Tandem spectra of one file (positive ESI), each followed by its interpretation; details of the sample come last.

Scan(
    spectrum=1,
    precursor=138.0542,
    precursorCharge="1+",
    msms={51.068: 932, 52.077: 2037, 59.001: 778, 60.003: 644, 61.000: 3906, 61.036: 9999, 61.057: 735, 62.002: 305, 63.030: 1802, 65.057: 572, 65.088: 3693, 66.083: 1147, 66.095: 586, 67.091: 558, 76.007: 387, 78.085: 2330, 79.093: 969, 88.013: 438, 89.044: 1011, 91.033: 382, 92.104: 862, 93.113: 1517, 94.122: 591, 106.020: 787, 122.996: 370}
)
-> Ion formula C7H8NO2+; adduct and structure open. A better scan would help confirm this. Some main peaks are unassigned, so the spectrum may be mixed. Retention time: 31 s.

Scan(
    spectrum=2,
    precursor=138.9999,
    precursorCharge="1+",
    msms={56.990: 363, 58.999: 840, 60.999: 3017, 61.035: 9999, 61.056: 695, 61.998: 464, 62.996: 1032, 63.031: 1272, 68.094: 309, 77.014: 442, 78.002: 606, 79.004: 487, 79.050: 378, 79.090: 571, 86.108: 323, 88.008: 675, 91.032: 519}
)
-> Reads as inorganic or metal-containing ion. A better scan would help confirm this. Confidence 0.78. Retention time: 35 s.

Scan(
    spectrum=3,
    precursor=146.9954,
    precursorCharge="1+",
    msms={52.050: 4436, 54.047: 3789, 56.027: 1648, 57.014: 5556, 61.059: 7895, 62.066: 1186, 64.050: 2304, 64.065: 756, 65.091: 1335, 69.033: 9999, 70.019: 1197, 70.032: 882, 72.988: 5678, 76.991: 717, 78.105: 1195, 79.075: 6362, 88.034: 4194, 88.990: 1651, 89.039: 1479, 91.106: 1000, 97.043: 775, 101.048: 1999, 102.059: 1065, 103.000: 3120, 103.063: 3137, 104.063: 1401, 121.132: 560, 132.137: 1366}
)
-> Ion formula probably C4H4ClN2O2+. A better scan would help confirm this. Some main peaks are unassigned, so the spectrum may be mixed. Retention time: 37 s.

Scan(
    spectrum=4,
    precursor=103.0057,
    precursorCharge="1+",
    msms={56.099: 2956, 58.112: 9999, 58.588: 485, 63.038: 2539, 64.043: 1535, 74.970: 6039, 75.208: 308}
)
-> Reads as inorganic or metal-containing ion. A better scan would help confirm this. Confidence 0.78. Retention time: 37 s.

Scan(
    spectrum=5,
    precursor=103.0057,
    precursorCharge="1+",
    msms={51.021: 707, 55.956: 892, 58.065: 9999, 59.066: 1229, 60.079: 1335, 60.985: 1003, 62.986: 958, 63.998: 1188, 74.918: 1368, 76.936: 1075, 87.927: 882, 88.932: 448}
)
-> Unknown. Retention time: 41 s.

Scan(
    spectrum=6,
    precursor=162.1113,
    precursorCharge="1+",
    msms={53.038: (1243, "C4H5+"), 55.933: 2136, 55.973: 1232, 56.964: 2473, 58.066: (9999, "C3H8N+"), 60.080: (5234, "C3H10N+"), 61.027: (1998, "C2H5O2+"), 62.028: 646, 63.995: 760, 69.995: 1507, 72.937: 1056, 80.060: 1069, 84.957: 750, 85.971: 609, 86.972: 767, 89.945: 991, 91.053: (1040, "C7H7+ loss of H9NO3"), 92.047: 770, 93.054: (942, "C3H9O3+ loss of C4H7N"), 98.894: 536, 100.898: 748, 100.912: 667, 118.044: 1044, 146.098: 444}
)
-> Ion formula probably C7H16NO3+. Confidence 0.84. Retention time: 46 s.

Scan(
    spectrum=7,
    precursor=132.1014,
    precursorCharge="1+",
    msms={55.935: 1262, 58.066: (9999, "C3H8N+ loss of C3H6O2"), 59.073: 452, 60.080: (420, "C3H10N+ loss of C3H4O2"), 72.940: 1058}
)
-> Ion C6H14NO2+, likely [M+H]+ of C6H13NO2; structure open. Confidence 0.72. Retention time: 61 s.

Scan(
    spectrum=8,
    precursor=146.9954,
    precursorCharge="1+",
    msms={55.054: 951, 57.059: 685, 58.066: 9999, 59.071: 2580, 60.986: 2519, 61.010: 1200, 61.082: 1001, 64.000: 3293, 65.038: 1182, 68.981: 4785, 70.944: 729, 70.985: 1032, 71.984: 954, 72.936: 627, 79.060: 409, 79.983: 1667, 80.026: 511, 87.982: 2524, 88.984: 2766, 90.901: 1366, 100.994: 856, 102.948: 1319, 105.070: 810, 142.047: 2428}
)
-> Reads as inorganic or metal-containing ion. A better scan would help confirm this. Confidence 0.78. Retention time: 64 s.

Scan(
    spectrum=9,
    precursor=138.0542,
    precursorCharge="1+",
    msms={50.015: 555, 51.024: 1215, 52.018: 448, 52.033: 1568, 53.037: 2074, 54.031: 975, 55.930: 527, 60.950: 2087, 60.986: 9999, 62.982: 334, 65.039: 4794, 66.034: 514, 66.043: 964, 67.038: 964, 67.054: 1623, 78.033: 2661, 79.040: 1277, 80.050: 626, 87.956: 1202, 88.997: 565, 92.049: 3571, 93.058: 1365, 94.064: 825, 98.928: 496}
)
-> Ion formula C7H8NO2+; adduct and structure open. Some main peaks are unassigned, so the spectrum may be mixed. Retention time: 72 s.

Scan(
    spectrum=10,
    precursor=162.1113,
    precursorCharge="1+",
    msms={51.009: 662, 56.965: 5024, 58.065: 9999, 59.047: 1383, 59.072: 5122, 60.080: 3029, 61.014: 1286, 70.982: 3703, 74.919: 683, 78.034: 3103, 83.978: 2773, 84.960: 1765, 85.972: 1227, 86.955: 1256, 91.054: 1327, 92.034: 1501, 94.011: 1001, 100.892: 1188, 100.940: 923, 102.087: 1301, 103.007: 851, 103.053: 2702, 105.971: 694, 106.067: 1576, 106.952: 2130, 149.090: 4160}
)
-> Ion formula C7H16NO3+; adduct and structure open. Some main peaks are unassigned, so the spectrum may be mixed. Retention time: 76 s.

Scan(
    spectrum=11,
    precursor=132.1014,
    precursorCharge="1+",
    msms={55.016: (431, "C3H3O+ loss of C3H11NO"), 55.934: 1042, 56.052: 743, 58.066: (9999, "C3H8N+ loss of C3H6O2"), 59.069: 1039, 64.000: 507, 65.037: 666, 72.081: 388, 72.938: 386, 77.040: 587, 100.912: 367}
)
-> Ion formula C6H14NO2+; adduct and structure open. A better scan would help confirm this. Confidence 0.97. Retention time: 88 s.

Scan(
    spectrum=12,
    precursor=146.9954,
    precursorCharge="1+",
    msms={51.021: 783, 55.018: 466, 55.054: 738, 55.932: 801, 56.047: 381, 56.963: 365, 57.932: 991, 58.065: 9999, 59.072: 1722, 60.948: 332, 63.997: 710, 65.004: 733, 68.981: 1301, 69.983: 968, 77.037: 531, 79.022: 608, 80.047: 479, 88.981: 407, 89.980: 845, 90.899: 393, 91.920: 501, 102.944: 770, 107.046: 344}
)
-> Unassigned. Retention time: 89 s.

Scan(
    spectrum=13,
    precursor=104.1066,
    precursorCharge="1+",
    msms={51.021: 641, 51.986: 651, 52.024: 393, 53.939: 1372, 56.047: 1285, 57.937: 433, 58.066: (9999, "C3H8N+ loss of C2H6O"), 60.082: (1158, "C3H10N+ loss of C2H4O"), 60.984: 822, 62.988: 1013, 75.927: 674, 77.039: 1211, 79.054: 1837, 80.047: 1235, 87.929: 398, 88.935: 843}
)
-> Ion formula C5H14NO+; adduct and structure open. A better scan would help confirm this. Confidence 0.98. Retention time: 108 s.

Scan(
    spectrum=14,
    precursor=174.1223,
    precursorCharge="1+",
    msms={53.032: 676, 55.029: (1296, "C2H3N2+"), 55.935: 686, 56.021: 915, 56.050: (959, "C3H6N+"), 56.964: 930, 57.054: 886, 58.064: (9999, "C3H8N+"), 59.048: (961, "C3H7O+"), 59.072: 1872, 60.077: 305, 66.020: 431, 68.977: 1163, 70.939: 921, 72.992: 1322, 77.037: 406, 81.982: 701, 84.082: 462, 85.088: 894, 87.042: 1650, 87.928: 526, 91.051: (456, "C2H7N2O2+ loss of C5H9N"), 102.052: 1380, 102.986: 308, 105.077: 319, 128.061: 543, 128.105: 810}
)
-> Ion formula probably C7H16N3O2+. A better scan would help confirm this. Confidence 0.77. Retention time: 109 s.

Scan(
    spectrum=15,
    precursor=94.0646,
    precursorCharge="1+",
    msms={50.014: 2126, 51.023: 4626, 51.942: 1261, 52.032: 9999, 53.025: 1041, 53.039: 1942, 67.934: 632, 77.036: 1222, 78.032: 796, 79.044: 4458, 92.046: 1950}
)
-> Ion formula probably C6H8N+. Possibly formed in the source. Some main peaks are unassigned, so the spectrum may be mixed. Retention time: 125 s.

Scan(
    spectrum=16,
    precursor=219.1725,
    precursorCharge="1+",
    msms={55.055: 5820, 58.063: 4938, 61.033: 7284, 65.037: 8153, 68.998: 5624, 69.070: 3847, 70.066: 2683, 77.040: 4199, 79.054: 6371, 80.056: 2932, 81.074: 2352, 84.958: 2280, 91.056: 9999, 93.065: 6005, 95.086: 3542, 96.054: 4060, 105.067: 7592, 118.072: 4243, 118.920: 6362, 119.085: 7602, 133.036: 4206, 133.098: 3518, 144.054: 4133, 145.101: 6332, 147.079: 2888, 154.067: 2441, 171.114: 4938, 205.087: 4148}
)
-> By mass alone: 145.101 C11H13+, 95.086 C7H11+, 79.054 C6H7+, 70.066 C4H8N+, 69.070 C5H9+, 55.055 C4H7+. Possible markers: 70.066 (proline immonium). Retention time: 132 s.

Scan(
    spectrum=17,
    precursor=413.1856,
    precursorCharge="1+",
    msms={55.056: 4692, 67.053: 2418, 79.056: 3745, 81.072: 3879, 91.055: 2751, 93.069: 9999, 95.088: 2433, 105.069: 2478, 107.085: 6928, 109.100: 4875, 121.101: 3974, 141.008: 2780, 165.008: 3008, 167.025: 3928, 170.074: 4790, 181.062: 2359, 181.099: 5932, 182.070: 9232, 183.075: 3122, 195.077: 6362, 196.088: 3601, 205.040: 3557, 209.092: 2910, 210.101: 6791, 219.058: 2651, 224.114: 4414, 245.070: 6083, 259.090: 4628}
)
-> By mass alone: 121.101 C9H13+, 55.056 C4H7+. Ranked ion formulas (unconfirmed): C23H26FN2O4+ (score 0.08, explains 96%). Retention time: 135 s.

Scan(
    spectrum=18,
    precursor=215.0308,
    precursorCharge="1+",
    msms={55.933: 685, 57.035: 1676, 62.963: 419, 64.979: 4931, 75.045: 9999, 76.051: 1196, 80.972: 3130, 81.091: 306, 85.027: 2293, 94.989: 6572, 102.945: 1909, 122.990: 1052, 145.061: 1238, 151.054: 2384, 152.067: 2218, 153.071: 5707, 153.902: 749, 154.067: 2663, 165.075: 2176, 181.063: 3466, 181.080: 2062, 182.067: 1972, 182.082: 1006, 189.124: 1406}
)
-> By mass alone: 75.045 C3H7O2+, 57.035 C3H5O+. Retention time: 136 s.

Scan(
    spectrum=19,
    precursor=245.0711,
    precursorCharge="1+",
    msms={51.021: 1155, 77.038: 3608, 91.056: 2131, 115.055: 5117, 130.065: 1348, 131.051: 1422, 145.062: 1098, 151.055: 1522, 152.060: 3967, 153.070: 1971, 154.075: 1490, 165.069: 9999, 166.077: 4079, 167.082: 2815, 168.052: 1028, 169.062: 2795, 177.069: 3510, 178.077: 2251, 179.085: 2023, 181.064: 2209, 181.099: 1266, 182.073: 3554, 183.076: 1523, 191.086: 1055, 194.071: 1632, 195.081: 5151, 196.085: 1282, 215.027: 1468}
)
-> Ranked ion formulas (unconfirmed): C15H14ClO+ (score 0.58, explains 73%). Under C15H14ClO+: peaks explained: 215.027 C13H8ClO+, 195.081 C14H11O+, 191.086 C15H11+, 181.064 C13H9O+, 179.085 C14H11+, 177.069 C14H9+, 165.069 C13H9+, 153.070 C12H9+, 151.055 C12H7+, 115.055 C9H7+, 77.038 C6H5+. Retention time: 139 s.

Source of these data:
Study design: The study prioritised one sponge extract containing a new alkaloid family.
Sample metadata: method: UPLC-QTOF MS/MS, Agilent 6545; run type: standard
Study: Marine Specimens Lab
Repository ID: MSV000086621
